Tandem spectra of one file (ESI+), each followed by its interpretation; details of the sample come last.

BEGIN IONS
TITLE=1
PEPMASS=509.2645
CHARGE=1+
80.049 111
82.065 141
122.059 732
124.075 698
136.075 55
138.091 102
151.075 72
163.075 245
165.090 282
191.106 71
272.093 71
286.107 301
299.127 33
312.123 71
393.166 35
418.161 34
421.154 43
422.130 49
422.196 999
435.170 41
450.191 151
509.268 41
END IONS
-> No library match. Ranked ion formulas (unconfirmed): C29H37N2O6+ 0.56. Assuming C29H37N2O6+: peaks explained: 450.191 C26H28NO6+, 422.196 C25H28NO5+, 312.123 C18H18NO4+, 286.107 C16H16NO4+, 191.106 C12H15O2+, 165.090 C10H13O2+, 163.075 C10H11O2+, 151.075 C9H11O2+, 138.091 C8H12NO+, 136.075 C8H10NO+, 124.075 C7H10NO+, 122.059 C7H8NO+, 82.065 C5H8N+, 80.049 C5H6N+. Neutral losses: C3H9N to 450.191. Observed at 376 s.

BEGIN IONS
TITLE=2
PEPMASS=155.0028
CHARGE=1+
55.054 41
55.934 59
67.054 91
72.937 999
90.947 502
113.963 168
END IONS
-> Reads as inorganic or metal-containing ion. Observed at 363 s.

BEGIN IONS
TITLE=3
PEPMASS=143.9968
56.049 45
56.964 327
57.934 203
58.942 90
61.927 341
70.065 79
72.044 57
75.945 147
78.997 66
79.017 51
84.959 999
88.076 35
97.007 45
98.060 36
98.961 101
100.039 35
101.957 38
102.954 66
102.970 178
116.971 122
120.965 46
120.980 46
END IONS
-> Reads as inorganic or metal-containing ion. Observed at 349 s.

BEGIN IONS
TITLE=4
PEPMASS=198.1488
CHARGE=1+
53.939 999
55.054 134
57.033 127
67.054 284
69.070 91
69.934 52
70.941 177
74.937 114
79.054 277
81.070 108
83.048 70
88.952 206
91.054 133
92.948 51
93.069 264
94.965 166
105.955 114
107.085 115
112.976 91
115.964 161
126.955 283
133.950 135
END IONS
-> The ion is C11H20NO2+. This scan alone may not settle the call. Some main peaks are unassigned, so the spectrum may be mixed. Observed at 368 s.

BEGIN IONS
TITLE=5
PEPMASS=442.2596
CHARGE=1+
123.043 68
149.060 124
151.075 81 C9H11O2+
160.086 57
161.059 142 C10H9O2+
163.075 144 C10H11O2+
164.084 66
165.091 222 C10H13O2+
175.075 73 C11H11O2+
177.091 362 C11H13O2+
179.106 343 C11H15O2+
189.091 259 C12H13O2+
191.106 354 C12H15O2+
193.086 999 C11H13O3+
193.121 72
201.089 61
203.106 197 C13H15O2+
211.259 64
215.107 115 C14H15O2+
225.043 135
285.113 59
END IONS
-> Likely Licoricidin, COc1c(CC=C(C)C)c(O)cc2c1CC(c1ccc(O)c(CC=C(C)C)c1O)CO2 (C26H32O5, [M+NH4]+). Likely class: Isoflavonoids. Observed at 361 s.
Structure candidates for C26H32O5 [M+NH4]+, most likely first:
Licoricidin, COc1c(CC=C(C)C)c(O)cc2c1CC(c1ccc(O)c(CC=C(C)C)c1O)CO2 0.84
none of these 0.16

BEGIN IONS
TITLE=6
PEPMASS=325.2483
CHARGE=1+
67.054 79 C5H7+
69.070 38
109.101 177 C8H13+
137.096 44 C9H13O+
154.122 999 C9H16NO+
171.149 156 C9H19N2O+
END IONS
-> Ion C18H33N2O3+, likely [M+H]+ of C18H32N2O3; structure open. Observed at 364 s.

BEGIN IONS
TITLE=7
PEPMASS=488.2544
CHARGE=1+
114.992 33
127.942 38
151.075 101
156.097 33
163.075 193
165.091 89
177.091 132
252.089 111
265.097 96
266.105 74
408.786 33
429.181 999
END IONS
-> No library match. Ranked ion formulas (unconfirmed): C29H34N3O4+ 0.49. Neutral losses: C3H9N to 429.181. By mass alone: 165.091 C10H13O2+. Observed at 372 s.

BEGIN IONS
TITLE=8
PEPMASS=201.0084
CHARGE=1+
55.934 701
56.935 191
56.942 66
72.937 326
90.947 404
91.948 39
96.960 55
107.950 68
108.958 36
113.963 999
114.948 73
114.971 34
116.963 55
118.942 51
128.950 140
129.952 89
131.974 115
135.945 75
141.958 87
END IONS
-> Reads as inorganic or metal-containing ion. Observed at 354 s.

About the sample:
Organism or sample type: Piper fimbriulatum
Run details: method: Orbitrap ID-X, LC-MS/MS
Dataset: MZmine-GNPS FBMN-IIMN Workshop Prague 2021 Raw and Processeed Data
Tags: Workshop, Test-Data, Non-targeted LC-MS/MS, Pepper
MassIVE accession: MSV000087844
